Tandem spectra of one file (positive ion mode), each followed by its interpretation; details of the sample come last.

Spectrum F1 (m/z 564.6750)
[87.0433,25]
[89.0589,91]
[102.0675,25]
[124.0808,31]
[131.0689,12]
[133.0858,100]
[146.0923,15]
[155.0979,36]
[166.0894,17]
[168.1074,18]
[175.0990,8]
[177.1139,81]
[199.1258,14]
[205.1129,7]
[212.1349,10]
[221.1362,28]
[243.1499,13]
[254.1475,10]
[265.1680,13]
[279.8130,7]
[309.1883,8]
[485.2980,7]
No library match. No formula scored well. Low-mass fragments fit 89.0589 C4H9O2+, 87.0433 C4H7O2+. RT = 228 s

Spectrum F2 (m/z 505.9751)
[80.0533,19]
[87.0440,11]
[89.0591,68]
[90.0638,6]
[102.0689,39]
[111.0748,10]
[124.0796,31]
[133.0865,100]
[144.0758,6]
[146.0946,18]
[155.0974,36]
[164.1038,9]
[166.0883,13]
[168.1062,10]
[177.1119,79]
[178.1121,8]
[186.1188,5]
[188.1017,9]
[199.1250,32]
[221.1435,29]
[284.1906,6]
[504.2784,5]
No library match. No formula scored well. Low-mass fragments fit 144.0758 C5H10N3O2+, 133.0865 C6H13O3+, 89.0591 C4H9O2+, 87.0440 C4H7O2+. RT = 222 s

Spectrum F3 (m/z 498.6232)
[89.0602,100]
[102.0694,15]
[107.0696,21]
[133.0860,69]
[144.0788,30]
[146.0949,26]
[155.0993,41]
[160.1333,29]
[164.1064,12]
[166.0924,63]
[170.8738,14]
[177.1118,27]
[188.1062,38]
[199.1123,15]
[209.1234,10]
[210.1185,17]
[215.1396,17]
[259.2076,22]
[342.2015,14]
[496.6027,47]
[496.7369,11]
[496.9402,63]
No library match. No formula scored well. Low-mass fragments fit 107.0696 C4H11O3+, 89.0602 C4H9O2+. RT = 220 s

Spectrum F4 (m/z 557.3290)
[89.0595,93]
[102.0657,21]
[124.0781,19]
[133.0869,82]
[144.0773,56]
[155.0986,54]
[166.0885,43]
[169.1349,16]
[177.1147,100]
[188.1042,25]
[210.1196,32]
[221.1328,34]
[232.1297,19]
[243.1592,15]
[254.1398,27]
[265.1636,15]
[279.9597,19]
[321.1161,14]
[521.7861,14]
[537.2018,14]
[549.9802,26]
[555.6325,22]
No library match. No formula scored well. Low-mass fragments fit 133.0869 C6H13O3+, 102.0657 C3H8N3O+, 89.0595 C4H9O2+. RT = 227 s

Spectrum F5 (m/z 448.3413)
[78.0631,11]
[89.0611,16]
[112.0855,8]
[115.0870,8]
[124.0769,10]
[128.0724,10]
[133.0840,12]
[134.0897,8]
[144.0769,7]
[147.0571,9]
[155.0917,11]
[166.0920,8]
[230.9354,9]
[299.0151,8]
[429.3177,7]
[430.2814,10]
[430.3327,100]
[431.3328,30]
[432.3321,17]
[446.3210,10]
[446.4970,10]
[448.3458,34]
Tentative composition C27H46NO4+. RT = 214 s

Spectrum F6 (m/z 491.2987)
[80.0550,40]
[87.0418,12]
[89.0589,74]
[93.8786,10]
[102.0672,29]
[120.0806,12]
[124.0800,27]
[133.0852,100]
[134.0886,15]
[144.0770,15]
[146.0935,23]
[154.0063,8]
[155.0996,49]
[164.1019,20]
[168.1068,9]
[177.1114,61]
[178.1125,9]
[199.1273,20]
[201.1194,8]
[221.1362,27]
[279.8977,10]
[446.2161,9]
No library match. No formula scored well. Low-mass fragments fit 120.0806 C8H10N+, 89.0589 C4H9O2+. RT = 220 s

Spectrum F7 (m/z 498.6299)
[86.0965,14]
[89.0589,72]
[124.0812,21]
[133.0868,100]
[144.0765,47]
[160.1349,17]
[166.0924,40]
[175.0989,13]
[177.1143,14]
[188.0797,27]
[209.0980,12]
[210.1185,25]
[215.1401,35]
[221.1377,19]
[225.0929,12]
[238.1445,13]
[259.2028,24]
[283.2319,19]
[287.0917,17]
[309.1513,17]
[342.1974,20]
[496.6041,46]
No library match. No formula scored well. Low-mass fragments fit 133.0868 C6H13O3+, 89.0589 C4H9O2+, 86.0965 C5H12N+. RT = 221 s

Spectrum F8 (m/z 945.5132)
[115.0415,8]
[141.0176,15] = C6H5O4+
[145.0528,14]
[159.0301,12]
[163.0609,15] = C6H11O5+
[189.1656,14]
[233.1937,14]
[273.2250,8]
[339.0871,18] = C19H15O6+
[381.3251,8]
[403.3452,10]
[421.3493,59] = C23H49O6+
[422.3570,17]
[423.3582,20]
[439.3581,85] = C30H47O2+
[440.3593,23]
[457.3712,21]
[458.3773,11] = C30H50O3+•
[589.4144,19]
[597.3792,11] = C36H53O7+
[615.3962,19] = C29H59O13+
[945.5092,100] = C47H77O19+ precursor
The ion is C47H77O19+. A better scan would help confirm this. RT = 216 s.
Structure candidates for C47H76O19 [M+H]+, most likely first: Kudzusaponin SA2, CC1(C)CC2C3=CCC4C5(C)CCC(OC6OC(C(=O)O)C(O)C(O)C6OC6OC(CO)C(O)C(O)C6O)C(C)(CO)C5CCC4(C)C3(C)CCC2(C)C(OC2OCC(O)C(O)C2O)C1O: 34%; CC1(C)CC2C3=CCC4C5(C)CCC(OC6OC(C(=O)O)C(O)C(O)C6O)C(C)(CO)C5CCC4(C)C3(C)CCC2(C)C(OC2OCC(O)C(OC3OC(CO)C(O)C(O)C3O)C2O)C1O: 8%; CC1(C)CC2C3=CCC4C5(C)CCC(OC6OC(C(=O)O)C(O)C(O)C6OC6OC(CO)C(O)C(O)C6O)C(C)(CO)C5CCC4(C)C3(C)CCC2(C)C(O)C1OC1OCC(O)C(O)C1O: 7%; something else: 51%

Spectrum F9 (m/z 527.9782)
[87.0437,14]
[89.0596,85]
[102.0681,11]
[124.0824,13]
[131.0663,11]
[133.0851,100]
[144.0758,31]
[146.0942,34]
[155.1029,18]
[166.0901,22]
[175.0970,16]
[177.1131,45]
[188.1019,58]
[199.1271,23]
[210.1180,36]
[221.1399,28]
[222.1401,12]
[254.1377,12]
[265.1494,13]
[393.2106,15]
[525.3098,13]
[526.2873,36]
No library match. No formula scored well. Low-mass fragments fit 144.0758 C5H10N3O2+, 89.0596 C4H9O2+, 87.0437 C4H7O2+. RT = 224 s

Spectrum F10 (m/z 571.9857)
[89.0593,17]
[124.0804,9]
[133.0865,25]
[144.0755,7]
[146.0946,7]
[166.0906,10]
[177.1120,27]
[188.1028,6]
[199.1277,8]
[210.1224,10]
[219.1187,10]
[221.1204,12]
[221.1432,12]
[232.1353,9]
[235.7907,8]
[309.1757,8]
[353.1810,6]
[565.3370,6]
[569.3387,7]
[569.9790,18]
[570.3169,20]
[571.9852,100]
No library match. No formula scored well. Low-mass fragments fit 133.0865 C6H13O3+, 89.0593 C4H9O2+. RT = 227 s

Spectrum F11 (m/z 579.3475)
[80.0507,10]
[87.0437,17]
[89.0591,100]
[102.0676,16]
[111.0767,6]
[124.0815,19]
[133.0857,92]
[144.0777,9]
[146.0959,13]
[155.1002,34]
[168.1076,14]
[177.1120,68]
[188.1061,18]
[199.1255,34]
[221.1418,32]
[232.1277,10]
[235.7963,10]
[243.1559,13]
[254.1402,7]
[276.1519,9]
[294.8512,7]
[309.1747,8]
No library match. No formula scored well. Low-mass fragments fit 146.0959 C10H12N+, 89.0591 C4H9O2+, 87.0437 C4H7O2+. RT = 228 s

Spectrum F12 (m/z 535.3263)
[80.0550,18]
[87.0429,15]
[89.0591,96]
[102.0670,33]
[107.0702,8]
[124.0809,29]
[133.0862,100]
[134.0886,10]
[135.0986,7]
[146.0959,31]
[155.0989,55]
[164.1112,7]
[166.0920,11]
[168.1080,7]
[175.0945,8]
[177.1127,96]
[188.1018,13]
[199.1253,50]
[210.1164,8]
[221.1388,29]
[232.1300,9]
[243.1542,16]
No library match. No formula scored well. Low-mass fragments fit 146.0959 C10H12N+, 133.0862 C6H13O3+, 107.0702 C4H11O3+, 89.0591 C4H9O2+. RT = 225 s

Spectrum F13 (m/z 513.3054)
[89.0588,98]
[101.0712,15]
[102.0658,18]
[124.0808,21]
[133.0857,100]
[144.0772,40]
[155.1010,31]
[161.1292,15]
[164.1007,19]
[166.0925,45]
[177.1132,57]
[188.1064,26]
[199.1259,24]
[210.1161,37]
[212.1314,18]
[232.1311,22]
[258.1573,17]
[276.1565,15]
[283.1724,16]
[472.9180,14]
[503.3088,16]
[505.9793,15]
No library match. No formula scored well. Low-mass fragments fit 102.0658 C3H8N3O+, 101.0712 C4H9N2O+, 89.0588 C4H9O2+. RT = 222 s

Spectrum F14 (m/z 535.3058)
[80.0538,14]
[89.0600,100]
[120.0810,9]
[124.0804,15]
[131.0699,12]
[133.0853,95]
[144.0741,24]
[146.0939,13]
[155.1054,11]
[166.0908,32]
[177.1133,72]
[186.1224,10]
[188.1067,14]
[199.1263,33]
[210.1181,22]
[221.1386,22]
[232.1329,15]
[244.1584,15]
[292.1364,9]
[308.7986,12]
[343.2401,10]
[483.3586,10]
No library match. No formula scored well. Low-mass fragments fit 120.0810 C8H10N+, 89.0600 C4H9O2+. RT = 224 s

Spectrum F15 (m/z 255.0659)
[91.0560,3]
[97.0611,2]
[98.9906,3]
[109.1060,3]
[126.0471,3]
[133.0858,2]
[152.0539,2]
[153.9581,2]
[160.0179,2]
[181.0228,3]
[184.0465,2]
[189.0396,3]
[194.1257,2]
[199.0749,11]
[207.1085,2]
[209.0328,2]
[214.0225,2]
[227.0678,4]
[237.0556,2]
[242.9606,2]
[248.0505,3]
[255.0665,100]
The ion is C15H11O4+. RT = 200 s

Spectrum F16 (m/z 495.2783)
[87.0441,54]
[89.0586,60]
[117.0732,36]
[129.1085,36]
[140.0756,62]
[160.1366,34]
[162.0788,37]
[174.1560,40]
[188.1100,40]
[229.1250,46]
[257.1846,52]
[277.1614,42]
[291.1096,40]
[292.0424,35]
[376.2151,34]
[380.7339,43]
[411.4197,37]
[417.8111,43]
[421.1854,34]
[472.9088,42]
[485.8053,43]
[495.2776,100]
Tentative composition C27H43O6S+. Another ion of the same compound would help confirm this. RT = 198 s

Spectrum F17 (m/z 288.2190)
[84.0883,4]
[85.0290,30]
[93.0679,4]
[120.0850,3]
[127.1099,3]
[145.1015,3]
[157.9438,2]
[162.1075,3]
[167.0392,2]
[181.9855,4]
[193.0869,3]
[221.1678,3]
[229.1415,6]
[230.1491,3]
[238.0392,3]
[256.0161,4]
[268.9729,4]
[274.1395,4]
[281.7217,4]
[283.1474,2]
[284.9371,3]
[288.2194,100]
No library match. No formula scored well. Low-mass fragments fit 85.0290 C4H5O2+. RT = 217 s

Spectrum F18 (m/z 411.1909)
[88.0383,4] = C3H6NO2+
[145.0285,10] = C9H5O2+
[147.0443,50] = C9H7O2+
[148.0466,12]
[149.0539,8]
[177.0560,100] = C13H7N+•
[178.0569,19]
[235.1452,38] = C13H19N2O2+
[236.1433,7] = C17H18N+
[261.1207,7]
[265.1591,35] = C19H21O+
[266.1559,11]
[291.1259,6]
[352.1501,6]
[356.1773,4]
[357.0283,4]
[360.2546,4]
[370.8672,5]
[381.0329,5]
[399.1977,8]
[406.9045,5]
[411.1908,58] = C23H27N2O5+ precursor
Tentatively COc1cc(C=CC(=O)NCCCCNC(=O)C=Cc2ccc(O)cc2)ccc1O (C23H26N2O5, [M+H]+). Class: Cinnamic acids and derivatives. RT = 206 s.
Structure candidates for C23H26N2O5 [M+H]+, most likely first: COc1cc(C=CC(=O)NCCCCNC(=O)C=Cc2ccc(O)cc2)ccc1O: 67%; Coumaroyl feruloylputrescine, COc1cc(C=CC(=O)N(CCCCN)C(=O)C=Cc2ccc(O)cc2)ccc1O: 4%; something else: 29%

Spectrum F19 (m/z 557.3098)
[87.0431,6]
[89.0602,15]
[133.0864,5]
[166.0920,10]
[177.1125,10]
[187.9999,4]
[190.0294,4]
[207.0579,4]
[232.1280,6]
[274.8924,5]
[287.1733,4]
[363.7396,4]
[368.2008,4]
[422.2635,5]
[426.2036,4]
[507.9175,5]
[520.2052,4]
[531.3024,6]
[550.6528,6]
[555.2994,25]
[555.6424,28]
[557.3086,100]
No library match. No formula scored well. Low-mass fragments fit 133.0864 C6H13O3+, 89.0602 C4H9O2+, 87.0431 C4H7O2+. RT = 225 s

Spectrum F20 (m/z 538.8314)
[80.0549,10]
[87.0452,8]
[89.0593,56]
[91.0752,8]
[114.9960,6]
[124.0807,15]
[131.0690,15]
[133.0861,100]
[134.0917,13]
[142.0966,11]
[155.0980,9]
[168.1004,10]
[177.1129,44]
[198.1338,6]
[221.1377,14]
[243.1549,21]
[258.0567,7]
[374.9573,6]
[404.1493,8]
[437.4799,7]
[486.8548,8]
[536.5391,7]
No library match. No formula scored well. Low-mass fragments fit 142.0966 C6H12N3O+, 91.0752 C4H11O2+, 89.0593 C4H9O2+. RT = 205 s

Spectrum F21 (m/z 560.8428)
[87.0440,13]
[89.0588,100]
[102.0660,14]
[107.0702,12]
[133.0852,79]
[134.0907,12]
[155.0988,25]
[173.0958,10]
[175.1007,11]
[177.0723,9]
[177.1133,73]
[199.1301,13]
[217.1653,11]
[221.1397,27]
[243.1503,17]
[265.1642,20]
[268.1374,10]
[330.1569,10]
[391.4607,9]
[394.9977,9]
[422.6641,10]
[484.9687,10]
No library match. No formula scored well. Low-mass fragments fit 107.0702 C4H11O3+, 89.0588 C4H9O2+, 87.0440 C4H7O2+. RT = 207 s

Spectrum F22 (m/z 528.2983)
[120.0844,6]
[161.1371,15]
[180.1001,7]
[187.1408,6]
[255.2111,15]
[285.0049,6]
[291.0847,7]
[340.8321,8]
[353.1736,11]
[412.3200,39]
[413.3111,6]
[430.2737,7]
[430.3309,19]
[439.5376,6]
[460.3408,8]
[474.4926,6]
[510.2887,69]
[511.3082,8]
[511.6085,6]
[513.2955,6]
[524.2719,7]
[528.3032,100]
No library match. Tentative formulas, best first: C27H46NO7S+ (54% of fragment height). Mass differences fit H2O to 510.2887. RT = 195 s

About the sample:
Source: Homo sapiens
Acquired on: impact
This injection: time: day 18; clinical group: healthy; extract: ethanol-water (9:1); method: C18 reverse phase, ESI positive, Maxis Impact HD; material: feces
Project: Malawi Legume Study
Accession: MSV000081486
